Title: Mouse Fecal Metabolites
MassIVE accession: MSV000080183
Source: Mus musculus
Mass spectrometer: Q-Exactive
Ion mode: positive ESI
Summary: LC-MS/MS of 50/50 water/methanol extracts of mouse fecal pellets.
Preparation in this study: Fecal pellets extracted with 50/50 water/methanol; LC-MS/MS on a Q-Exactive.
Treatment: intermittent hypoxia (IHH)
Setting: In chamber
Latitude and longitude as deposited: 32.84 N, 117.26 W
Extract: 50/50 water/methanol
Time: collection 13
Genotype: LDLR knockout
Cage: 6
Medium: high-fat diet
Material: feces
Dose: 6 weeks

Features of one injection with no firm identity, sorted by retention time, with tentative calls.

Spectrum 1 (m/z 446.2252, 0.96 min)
MZ 86.0965 height 999 ann C5H12N+
MZ 72.0810 height 475 ann C4H10N+
MZ 70.0654 height 187 ann C4H8N+
MZ 143.1182 height 136 ann C7H15N2O+
MZ 102.0549 height 126 ann C4H8NO2+
MZ 201.1239 height 117 ann C9H17N2O3+
MZ 84.0444 height 115 ann C4H6NO+
MZ 101.0709 height 111 ann C4H9N2O+
MZ 229.1176 height 106 ann C10H17N2O4+
MZ 185.1650 height 100 ann C10H21N2O+
MZ 187.0717 height 98 ann C7H11N2O4+
MZ 215.1387 height 95 ann C10H19N2O3+
MZ 129.0660 height 87 ann C5H9N2O2+
MZ 173.0923 height 86 ann C7H13N2O3+
MZ 183.1156 height 78 ann C14H15+
MZ 87.0553 height 74 ann C3H7N2O+
MZ 197.1294 height 73 ann C10H17N2O2+
MZ 201.0901 height 73 ann C13H13O2+
MZ 244.0919 height 67 ann C9H14N3O5+
MZ 235.0922 height 62 ann C8H15N2O6+
MZ 173.1309 height 61
MZ 130.0500 height 60 ann C5H8NO3+
ID: Ion C18H32N5O8+, likely [M+H]+ of C18H31N5O8; structure open. A better scan would help confirm this.
Candidates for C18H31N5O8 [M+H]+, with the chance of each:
- 15% CC(C)C(NC(=O)C(NC(=O)C(CC(N)=O)NC(=O)C(N)CC(=O)O)C(C)C)C(=O)O (in silico)
- 85% not listed

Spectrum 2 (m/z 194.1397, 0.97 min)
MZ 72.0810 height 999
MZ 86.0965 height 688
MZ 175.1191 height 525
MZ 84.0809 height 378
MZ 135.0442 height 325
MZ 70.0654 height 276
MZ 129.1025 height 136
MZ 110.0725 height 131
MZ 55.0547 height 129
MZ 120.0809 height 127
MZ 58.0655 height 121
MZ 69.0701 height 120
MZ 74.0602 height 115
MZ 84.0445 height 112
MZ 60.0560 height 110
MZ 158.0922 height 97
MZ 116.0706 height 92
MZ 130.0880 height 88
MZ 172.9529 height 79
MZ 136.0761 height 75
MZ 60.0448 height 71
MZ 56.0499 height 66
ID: Candidate ion formulas, none certain: C8H20NO4+ (score 0.15, explains 76%). Fragments with one fitting formula: 120.0809 C8H10N+, 86.0965 C5H12N+, 74.0602 C3H8NO+, 72.0810 C4H10N+, 60.0448 C2H6NO+, 58.0655 C3H8N+.

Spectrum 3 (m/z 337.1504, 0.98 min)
MZ 120.0808 height 999 ann C8H10N+
MZ 191.1179 height 374 ann C11H15N2O+ (C4H6N2O4 lost)
MZ 72.0810 height 267 ann C4H10N+
MZ 127.0503 height 252 ann C5H7N2O2+
MZ 86.0964 height 220 ann C5H12N+
MZ 70.0654 height 199 ann C4H8N+
MZ 172.0745 height 196
MZ 155.0451 height 180 ann C6H7N2O3+ (C9H14N2O2 lost)
MZ 159.1127 height 164 ann C7H15N2O2+ (C8H6N2O3 lost)
MZ 177.1023 height 145 ann C10H13N2O+ (C5H8N2O4 lost)
MZ 217.0974 height 135 ann C12H13N2O2+ (C3H8N2O3 lost)
MZ 274.1179 height 126 ann C14H16N3O3+ (CH5NO2 lost)
MZ 74.0602 height 95 ann C3H8NO+
MZ 166.0864 height 95 ann C9H12NO2+ (C6H9N3O3 lost)
MZ 219.1125 height 85 ann C12H15N2O2+ (C3H6N2O3 lost)
MZ 249.1231 height 79 ann C13H17N2O3+ (C2H4N2O2 lost)
MZ 84.0444 height 73 ann C4H6NO+
MZ 129.1023 height 69 ann C6H13N2O+
MZ 121.0842 height 64
MZ 84.0807 height 63 ann C5H10N+
MZ 116.0707 height 63 ann C5H10NO2+
MZ 187.1078 height 59 ann C8H15N2O3+ (C7H6N2O2 lost)
ID: [M+H]+ of C15H20N4O5; a weak lead is Gly-Asn-Phe, NCC(=O)NC(CC(N)=O)C(=O)NC(Cc1ccccc1)C(=O)O or something close to it.
Candidates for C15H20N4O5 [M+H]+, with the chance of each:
- 56% Gly-Asn-Phe, NCC(=O)NC(CC(N)=O)C(=O)NC(Cc1ccccc1)C(=O)O
- 44% not listed

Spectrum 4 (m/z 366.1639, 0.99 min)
MZ 120.0809 height 999 ann C8H10N+
MZ 191.1180 height 503 ann C11H15N2O+ (C6H9NO5 lost)
MZ 148.0605 height 195 ann C5H10NO4+
MZ 86.0964 height 188 ann C5H12N+
MZ 188.0708 height 168 ann C11H10NO2+ (C6H14N2O4 lost)
MZ 229.0969 height 165 ann C13H13N2O2+ (C4H11NO4 lost)
MZ 72.0810 height 150 ann C4H10N+
MZ 219.1139 height 149 ann C12H15N2O2+ (C5H9NO4 lost)
MZ 70.0654 height 108 ann C4H8N+
MZ 60.0448 height 99 ann C2H6NO+
MZ 221.1286 height 98 ann C12H17N2O2+ (C5H7NO4 lost)
MZ 116.0707 height 93 ann C5H10NO2+
MZ 121.0843 height 83
MZ 349.1391 height 78 ann C17H21N2O6+ (NH3 lost)
MZ 332.1120 height 75
MZ 192.1213 height 67
MZ 202.0837 height 66
MZ 84.0444 height 65 ann C4H6NO+
MZ 130.0500 height 64 ann C5H8NO3+
MZ 144.0809 height 60 ann C10H10N+
MZ 146.0603 height 59 ann C9H8NO+
MZ 156.0799 height 54 ann C11H10N+
ID: [M+H]+ of C17H23N3O6; a weak lead is Ala-Phe-Glu, CC(N)C(=O)NC(Cc1ccccc1)C(=O)NC(CCC(=O)O)C(=O)O or something close to it.
Candidates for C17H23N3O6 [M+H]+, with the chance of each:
- 9% Ala-Phe-Glu, CC(N)C(=O)NC(Cc1ccccc1)C(=O)NC(CCC(=O)O)C(=O)O
- 8% Phe-Ala-Glu, CC(NC(=O)C(N)Cc1ccccc1)C(=O)NC(CCC(=O)O)C(=O)O
- 83% not listed

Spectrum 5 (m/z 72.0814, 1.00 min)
MZ 55.0547 height 999 ann C4H7+ (NH3 lost)
MZ 72.0810 height 806 ann precursor
MZ 57.0577 height 240
MZ 59.5215 height 107
MZ 56.0499 height 68 ann C3H6N+ (CH4 lost)
MZ 68.5267 height 58
MZ 56.0580 height 52
ID: Best ion formula, uncertain: C4H10N+.

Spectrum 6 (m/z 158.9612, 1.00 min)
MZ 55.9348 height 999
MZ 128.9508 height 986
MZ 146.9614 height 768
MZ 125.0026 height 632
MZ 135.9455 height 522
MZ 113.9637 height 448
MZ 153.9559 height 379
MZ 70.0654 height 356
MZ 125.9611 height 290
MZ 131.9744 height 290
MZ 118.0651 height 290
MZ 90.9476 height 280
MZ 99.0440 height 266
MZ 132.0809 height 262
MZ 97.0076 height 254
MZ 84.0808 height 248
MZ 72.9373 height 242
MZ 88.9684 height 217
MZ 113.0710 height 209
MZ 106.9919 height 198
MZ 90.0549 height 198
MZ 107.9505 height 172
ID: Likely inorganic or metal-containing ion.

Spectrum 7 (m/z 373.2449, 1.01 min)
MZ 86.0964 height 999 ann C5H12N+
MZ 147.0765 height 879 ann C5H11N2O3+
MZ 130.0500 height 424 ann C5H8NO3+
MZ 199.1807 height 269 ann C11H23N2O+ (C6H10N2O4 lost)
MZ 102.0549 height 141 ann C4H8NO2+
MZ 84.0444 height 133 ann C4H6NO+
MZ 216.0977 height 127 ann C8H14N3O4+ (C9H19NO lost)
MZ 244.0925 height 125 ann C9H14N3O5+ (C8H19N lost)
MZ 72.0810 height 123 ann C4H10N+
MZ 260.1602 height 117 ann C11H22N3O4+ (C6H11NO lost)
MZ 70.0654 height 116 ann C4H8N+
MZ 226.0822 height 94
MZ 87.0553 height 93 ann C3H7N2O+
MZ 132.1020 height 89 ann C6H14NO2+
MZ 84.0808 height 84 ann C5H10N+
MZ 227.1754 height 75 ann C12H23N2O2+ (C5H10N2O3 lost)
MZ 101.0709 height 72 ann C4H9N2O+
MZ 129.1022 height 65 ann C6H13N2O+
MZ 199.0716 height 65 ann C8H11N2O4+ (C9H22N2O lost)
MZ 181.0609 height 56 ann C8H9N2O3+ (C9H24N2O2 lost)
MZ 243.1334 height 53 ann C11H19N2O4+ (C6H14N2O lost)
MZ 148.0806 height 51
ID: [M+H]+ of C17H32N4O5; a weak lead is Ile-Ile-Gln, CCC(C)C(N)C(=O)NC(C(=O)NC(CCC(N)=O)C(=O)O)C(C)CC or something close to it. Class: Polypeptides.
Candidates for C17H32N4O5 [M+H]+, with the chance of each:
- 12% Leu-Leu-Gln, CC(C)CC(N)C(=O)NC(CC(C)C)C(=O)NC(CCC(N)=O)C(=O)O
- 9% Ile-Ile-Gln, CCC(C)C(N)C(=O)NC(C(=O)NC(CCC(N)=O)C(=O)O)C(C)CC
- 8% Leu-Ile-Gln, CCC(C)C(NC(=O)C(N)CC(C)C)C(=O)NC(CCC(N)=O)C(=O)O
- 7% Ile-Leu-Gln, CCC(C)C(N)C(=O)NC(CC(C)C)C(=O)NC(CCC(N)=O)C(=O)O
- 64% not listed

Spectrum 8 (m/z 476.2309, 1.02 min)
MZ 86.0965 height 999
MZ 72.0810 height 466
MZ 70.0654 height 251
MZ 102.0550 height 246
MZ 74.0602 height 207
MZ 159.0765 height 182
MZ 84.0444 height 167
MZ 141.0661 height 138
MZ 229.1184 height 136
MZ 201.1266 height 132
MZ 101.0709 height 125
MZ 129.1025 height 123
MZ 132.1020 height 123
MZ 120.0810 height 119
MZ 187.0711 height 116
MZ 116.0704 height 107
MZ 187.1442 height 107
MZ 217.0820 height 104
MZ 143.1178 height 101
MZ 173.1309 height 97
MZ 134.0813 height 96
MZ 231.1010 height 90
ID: Fragments with one fitting formula: 134.0813 C5H12NO3+, 120.0810 C8H10N+, 116.0704 C5H10NO2+, 102.0550 C4H8NO2+, 101.0709 C4H9N2O+, 86.0965 C5H12N+, 84.0444 C4H6NO+, 74.0602 C3H8NO+, 72.0810 C4H10N+, 70.0654 C4H8N+.

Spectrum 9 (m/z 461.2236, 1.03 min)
MZ 86.0964 height 999 ann C5H12N+
MZ 72.0810 height 732 ann C4H10N+
MZ 231.1700 height 268 ann C11H23N2O3+
MZ 102.0550 height 164 ann C4H8NO2+
MZ 84.0445 height 154 ann C4H6NO+
MZ 229.1182 height 148 ann C10H17N2O4+
MZ 116.0706 height 141 ann C5H10NO2+
MZ 132.1019 height 122 ann C6H14NO2+
MZ 70.0654 height 118 ann C4H8N+
MZ 201.1234 height 114 ann C9H17N2O3+
MZ 136.0775 height 102
MZ 201.0873 height 95 ann C8H13N2O4+
MZ 185.1650 height 94 ann C10H21N2O+
MZ 129.0659 height 93 ann C5H9N2O2+
MZ 231.0971 height 90 ann C9H15N2O5+
MZ 101.0709 height 86 ann C4H9N2O+
MZ 173.0945 height 85
MZ 74.0602 height 76 ann C3H8NO+
MZ 217.0813 height 73 ann C8H13N2O5+
MZ 197.1284 height 71 ann C10H17N2O2+
MZ 187.1077 height 70 ann C8H15N2O3+
MZ 143.1180 height 69 ann C7H15N2O+
ID: Ion C19H33N4O9+, likely [M+H]+ of C19H32N4O9; structure open.

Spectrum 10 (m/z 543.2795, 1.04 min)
MZ 70.0653 height 999 ann C4H8N+
MZ 301.1498 height 995
MZ 212.1031 height 388 ann C9H14N3O3+
MZ 86.0964 height 387 ann C5H12N+
MZ 204.0981 height 233 ann C7H14N3O4+
MZ 215.1388 height 191 ann C10H19N2O3+
MZ 543.2773 height 167 ann precursor
MZ 302.1533 height 166
MZ 284.1228 height 159
MZ 84.0808 height 131 ann C5H10N+
MZ 129.1023 height 128 ann C6H13N2O+
MZ 187.0717 height 123
MZ 72.0808 height 100 ann C4H10N+
MZ 167.0815 height 86 ann C8H11N2O2+
MZ 201.1232 height 83 ann C9H17N2O3+
MZ 116.0719 height 77
MZ 170.0444 height 72 ann C7H8NO4+
MZ 184.1081 height 69 ann C8H14N3O2+
MZ 213.0895 height 67
MZ 238.1188 height 61 ann C11H16N3O3+
MZ 115.0866 height 60 ann C5H11N2O+
MZ 102.0558 height 57 ann C4H8NO2+
ID: Ion C23H39N6O9+, likely [M+H]+ of C23H38N6O9; structure open.

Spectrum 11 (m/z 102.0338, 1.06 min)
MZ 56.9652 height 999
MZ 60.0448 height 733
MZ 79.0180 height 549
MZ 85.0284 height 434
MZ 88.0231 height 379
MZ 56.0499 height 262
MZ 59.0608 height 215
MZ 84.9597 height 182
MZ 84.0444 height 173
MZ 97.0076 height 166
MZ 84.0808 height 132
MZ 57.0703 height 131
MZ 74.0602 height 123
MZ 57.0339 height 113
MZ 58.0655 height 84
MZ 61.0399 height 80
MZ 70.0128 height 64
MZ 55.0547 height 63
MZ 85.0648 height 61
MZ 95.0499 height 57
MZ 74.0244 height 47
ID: Not annotated.

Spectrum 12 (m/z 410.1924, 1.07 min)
MZ 136.0759 height 999 ann C8H10NO+
MZ 86.0964 height 761 ann C5H12N+
MZ 249.1592 height 446 ann C14H21N2O2+ (C5H7NO5 lost)
MZ 188.0707 height 333 ann C11H10NO2+
MZ 120.0808 height 230 ann C8H10N+
MZ 205.0973 height 114 ann C11H13N2O2+
MZ 72.0809 height 112 ann C4H10N+
MZ 70.0653 height 103 ann C4H8N+
MZ 137.0793 height 101
MZ 277.1538 height 95 ann C15H21N2O3+ (C4H7NO4 lost)
MZ 250.1622 height 93
MZ 189.0742 height 79
MZ 297.1075 height 71 ann C13H17N2O6+ (C6H11NO lost)
MZ 146.0599 height 62 ann C9H8NO+
MZ 235.1068 height 61 ann C12H15N2O3+ (C7H13NO4 lost)
MZ 84.0443 height 59 ann C4H6NO+
MZ 177.1020 height 46 ann C10H13N2O+
MZ 87.0995 height 44
ID: Ion C19H28N3O7+, likely [M+H]+ of C19H27N3O7; structure open. Class: Polypeptides.
Candidates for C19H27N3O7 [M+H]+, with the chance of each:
- 25% Leu-Tyr-Asp, CC(C)CC(N)C(=O)NC(Cc1ccc(O)cc1)C(=O)NC(CC(=O)O)C(=O)O
- 6% Ile-Tyr-Asp, CCC(C)C(N)C(=O)NC(Cc1ccc(O)cc1)C(=O)NC(CC(=O)O)C(=O)O
- 69% not listed

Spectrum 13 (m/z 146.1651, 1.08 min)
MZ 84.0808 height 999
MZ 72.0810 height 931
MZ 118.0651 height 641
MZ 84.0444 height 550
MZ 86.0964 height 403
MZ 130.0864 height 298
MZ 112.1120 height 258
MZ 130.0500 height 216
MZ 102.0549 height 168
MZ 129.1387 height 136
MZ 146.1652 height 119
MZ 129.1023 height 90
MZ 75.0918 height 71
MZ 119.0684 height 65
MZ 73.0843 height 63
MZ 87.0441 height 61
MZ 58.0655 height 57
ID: [M+H]+ of C7H19N3, probably spermidine, NCCCCNCCCN. Some main peaks are unassigned, so the spectrum may be mixed.

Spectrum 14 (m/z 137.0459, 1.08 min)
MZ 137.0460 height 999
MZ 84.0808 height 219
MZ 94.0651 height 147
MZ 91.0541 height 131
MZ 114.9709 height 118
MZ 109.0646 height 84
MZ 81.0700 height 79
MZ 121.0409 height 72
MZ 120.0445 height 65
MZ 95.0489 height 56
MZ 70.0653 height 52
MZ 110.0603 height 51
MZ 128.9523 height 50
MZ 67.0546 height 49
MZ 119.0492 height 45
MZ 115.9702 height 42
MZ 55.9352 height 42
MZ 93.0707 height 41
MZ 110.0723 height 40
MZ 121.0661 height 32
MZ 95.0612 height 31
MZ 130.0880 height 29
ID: Best ion formula, uncertain: C5H5N4O+. A better scan would help confirm this.

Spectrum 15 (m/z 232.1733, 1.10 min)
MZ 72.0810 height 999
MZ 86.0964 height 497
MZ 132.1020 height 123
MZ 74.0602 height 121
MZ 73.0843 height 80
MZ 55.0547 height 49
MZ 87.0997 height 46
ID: [M+H]+ of C11H22N2O3; a weak lead is H-Ile-Val-OH, CCC(C)C(N)C(=O)NC(C(=O)O)C(C)C or something close to it. What was isolated is the M+1 isotope of that ion.

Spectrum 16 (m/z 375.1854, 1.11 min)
MZ 86.0964 height 999 ann C5H12N+
MZ 72.0810 height 736 ann C4H10N+
MZ 132.1019 height 418 ann C6H14NO2+
MZ 217.0818 height 271 ann C8H13N2O5+ (C7H14N2O2 lost)
MZ 102.0549 height 239 ann C4H8NO2+
MZ 181.0606 height 222 ann C8H9N2O3+ (C7H18N2O4 lost)
MZ 84.0444 height 216 ann C4H6NO+
MZ 70.0654 height 213 ann C4H8N+
MZ 189.1233 height 211 ann C8H17N2O3+ (C7H10N2O4 lost)
MZ 143.1180 height 188 ann C7H15N2O+
MZ 141.0660 height 181 ann C6H9N2O2+
MZ 159.0783 height 158 ann C9H9N3+•
MZ 199.0715 height 158 ann C8H11N2O4+ (C7H16N2O3 lost)
MZ 180.1021 height 138 ann C10H14NO2+ (C5H13N3O5 lost)
MZ 245.0794 height 133
MZ 240.1340 height 124 ann C11H18N3O3+ (C4H9NO4 lost)
MZ 187.0737 height 120 ann C10H9N3O+•
MZ 88.0393 height 114 ann C3H6NO2+
MZ 74.0603 height 109 ann C3H8NO+
MZ 244.0956 height 97
MZ 129.1023 height 94 ann C6H13N2O+
MZ 84.0809 height 90 ann C5H10N+
ID: Ion C15H27N4O7+, likely [M+H]+ of C15H26N4O7; structure open.

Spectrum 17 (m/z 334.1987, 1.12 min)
MZ 130.0864 height 999 ann C6H12NO2+
MZ 175.1076 height 835 ann C7H15N2O3+ (C7H13NO3 lost)
MZ 203.1027 height 786 ann C8H15N2O4+ (C6H13NO2 lost)
MZ 86.0964 height 538 ann C5H12N+
MZ 74.0602 height 500 ann C3H8NO+
MZ 157.0971 height 396 ann C7H13N2O2+ (C7H15NO4 lost)
MZ 272.1596 height 323 ann C12H22N3O4+ (C2H6O2 lost)
MZ 221.0920 height 265 ann C11H13N2O3+ (C3H15NO3 lost)
MZ 159.0914 height 262 ann C10H11N2+ (C4H17NO6 lost)
MZ 233.1493 height 228 ann C10H21N2O4+ (C4H7NO2 lost)
MZ 112.0757 height 193 ann C6H10NO+
MZ 132.1020 height 190 ann C6H14NO2+
MZ 175.0866 height 145 ann C10H11N2O+ (C4H17NO5 lost)
MZ 317.1125 height 131
MZ 84.0444 height 128 ann C4H6NO+
MZ 185.0922 height 122 ann C8H13N2O3+ (C6H15NO3 lost)
MZ 159.0763 height 108 ann C6H11N2O3+ (C8H17NO3 lost)
MZ 130.0658 height 92 ann C9H8N+
MZ 170.0599 height 88 ann C11H8NO+ (C3H20N2O5 lost)
MZ 116.0707 height 86 ann C5H10NO2+
MZ 144.0808 height 86 ann C10H10N+ (C4H18N2O6 lost)
MZ 70.0653 height 83 ann C4H8N+
ID: [M+H]+ of C14H27N3O6; a weak lead is Thr-Thr-Leu, CC(C)CC(NC(=O)C(NC(=O)C(N)C(C)O)C(C)O)C(=O)O or something close to it.
Candidates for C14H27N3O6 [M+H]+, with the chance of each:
- 19% Thr-Thr-Leu, CC(C)CC(NC(=O)C(NC(=O)C(N)C(C)O)C(C)O)C(=O)O
- 7% Thr-Thr-Ile, CCC(C)C(NC(=O)C(NC(=O)C(N)C(C)O)C(C)O)C(=O)O
- 74% not listed

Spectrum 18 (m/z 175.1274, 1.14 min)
MZ 75.0265 height 999 ann C3H7S+ (C5H12N2 lost)
MZ 175.1270 height 314 ann precursor
MZ 159.0763 height 184
MZ 70.0654 height 180 ann C4H8N+ (C4H11NS lost)
MZ 120.0808 height 112
MZ 113.0710 height 102
MZ 84.0808 height 95 ann C5H10N+ (C3H9NS lost)
MZ 116.0707 height 58
MZ 60.0560 height 49
MZ 130.0867 height 46
MZ 115.0865 height 42
ID: Best ion formula, uncertain: C8H19N2S+.

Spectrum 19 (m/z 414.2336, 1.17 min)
MZ 70.0654 height 999 ann C4H8N+
MZ 229.1544 height 605 ann C11H21N2O3+ (C7H11N3O3 lost)
MZ 86.0964 height 326 ann C5H12N+
MZ 72.0810 height 219 ann C4H10N+
MZ 187.1077 height 206 ann C8H15N2O3+
MZ 203.1028 height 136 ann C8H15N2O4+
MZ 173.0921 height 106 ann C7H13N2O3+
MZ 75.0554 height 95 ann C2H7N2O+
MZ 147.0784 height 91
MZ 230.1575 height 87
MZ 169.0605 height 83 ann C7H9N2O3+
MZ 244.1290 height 82 ann C10H18N3O4+ (C8H14N2O2 lost)
MZ 155.0816 height 77 ann C7H11N2O2+
MZ 215.1387 height 72 ann C10H19N2O3+ (C8H13N3O3 lost)
MZ 186.0900 height 70
MZ 129.1022 height 69 ann C6H13N2O+
MZ 129.0659 height 62 ann C5H9N2O2+
MZ 110.0713 height 60 ann C5H8N3+
MZ 116.0719 height 60
MZ 84.0808 height 59 ann C5H10N+
MZ 130.0499 height 57 ann C5H8NO3+
MZ 143.1198 height 57
ID: Ion C18H32N5O6+, likely [M+H]+ of C18H31N5O6; structure open. A better scan would help confirm this.

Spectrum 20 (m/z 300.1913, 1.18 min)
MZ 70.0654 height 999 ann C4H8N+
MZ 229.1545 height 758 ann C11H21N2O3+ (C3H5NO lost)
MZ 86.0964 height 519 ann C5H12N+
MZ 141.1024 height 390 ann C7H13N2O+ (C7H13NO3 lost)
MZ 169.0971 height 311 ann C8H13N2O2+ (C6H13NO2 lost)
MZ 72.0810 height 268 ann C4H10N+
MZ 300.1910 height 123 ann precursor
MZ 230.1577 height 114
MZ 185.1649 height 112 ann C10H21N2O+ (C4H5NO3 lost)
MZ 116.0707 height 92 ann C5H10NO2+ (C9H16N2O2 lost)
MZ 84.0808 height 76 ann C5H10N+
MZ 129.1023 height 73 ann C6H13N2O+ (C8H13NO3 lost)
MZ 84.0445 height 64 ann C4H6NO+
MZ 199.1805 height 63 ann C11H23N2O+ (C3H3NO3 lost)
MZ 187.1078 height 49 ann C8H15N2O3+ (C6H11NO lost)
MZ 71.0686 height 44
ID: [M+H]+ of C14H25N3O4; a weak lead is Ala-Pro-Ile, CCC(C)C(NC(=O)C1CCCN1C(=O)C(C)N)C(=O)O or something close to it.
Candidates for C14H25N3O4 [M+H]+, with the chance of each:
- 11% Ala-Pro-Ile, CCC(C)C(NC(=O)C1CCCN1C(=O)C(C)N)C(=O)O
- 5% Ala-Pro-Leu, CC(C)CC(NC(=O)C1CCCN1C(=O)C(C)N)C(=O)O
- 84% not listed

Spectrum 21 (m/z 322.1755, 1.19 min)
MZ 120.0808 height 999 ann C8H10N+
MZ 72.0810 height 527 ann C4H10N+
MZ 86.0965 height 426 ann C5H12N+
MZ 219.1491 height 356 ann C13H19N2O+ (CH6NNaO3 lost)
MZ 70.0654 height 232 ann C4H8N+
MZ 110.0713 height 125 ann C5H8N3+
MZ 74.0603 height 123 ann C3H8NO+
MZ 166.0862 height 110 ann C9H12NO2+ (C5H13N2NaO2 lost)
MZ 84.0444 height 104 ann C4H6NO+
MZ 84.0808 height 102 ann C5H10N+
MZ 129.1024 height 99 ann C6H13N2O+ (C8H12NNaO3 lost)
MZ 156.0769 height 98 ann C6H10N3O2+ (C8H15NaO2 lost)
MZ 131.0818 height 95 ann C5H11N2O2+ (C9H14NNaO2 lost)
MZ 164.0707 height 85 ann C9H10NO2+ (C5H15N2NaO2 lost)
MZ 177.1023 height 80 ann C10H13N2O+ (C4H12NNaO3 lost)
MZ 247.1436 height 78
MZ 121.0845 height 73
MZ 182.0815 height 70 ann C9H12NO3+ (C5H13N2NaO lost)
MZ 113.0710 height 68 ann C5H9N2O+
MZ 102.0551 height 67 ann C4H8NO2+
MZ 159.0762 height 65 ann C6H11N2O3+ (C8H14NNaO lost)
MZ 207.1162 height 65
ID: Ion C14H25N3NaO4+, likely [M+Na]+ of C14H25N3O4; structure open. Another ion of the same compound would help confirm this.

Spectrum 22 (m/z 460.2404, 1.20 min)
MZ 72.0810 height 999 ann C4H10N+
MZ 86.0965 height 513 ann C5H12N+
MZ 231.1701 height 413 ann C11H23N2O3+
MZ 116.0707 height 150 ann C5H10NO2+
MZ 132.1021 height 113 ann C6H14NO2+
MZ 229.1545 height 94 ann C11H21N2O3+
MZ 201.0872 height 94 ann C8H13N2O4+
MZ 102.0550 height 85 ann C4H8NO2+
MZ 70.0654 height 85 ann C4H8N+
MZ 173.0924 height 75 ann C7H13N2O3+
MZ 258.1076 height 74 ann C10H16N3O5+
MZ 185.1649 height 71 ann C10H21N2O+
MZ 101.0709 height 62 ann C4H9N2O+
MZ 84.0445 height 60 ann C4H6NO+
MZ 129.0659 height 49 ann C5H9N2O2+
MZ 74.0602 height 48 ann C3H8NO+
MZ 243.1333 height 47 ann C11H19N2O4+
MZ 231.0980 height 45 ann C9H15N2O5+
MZ 133.0610 height 45 ann C4H9N2O3+
MZ 129.1021 height 43 ann C6H13N2O+
MZ 187.0715 height 43 ann C7H11N2O4+
MZ 197.1287 height 43 ann C10H17N2O2+
ID: Ion C19H34N5O8+, likely [M+H]+ of C19H33N5O8; structure open. A better scan would help confirm this.
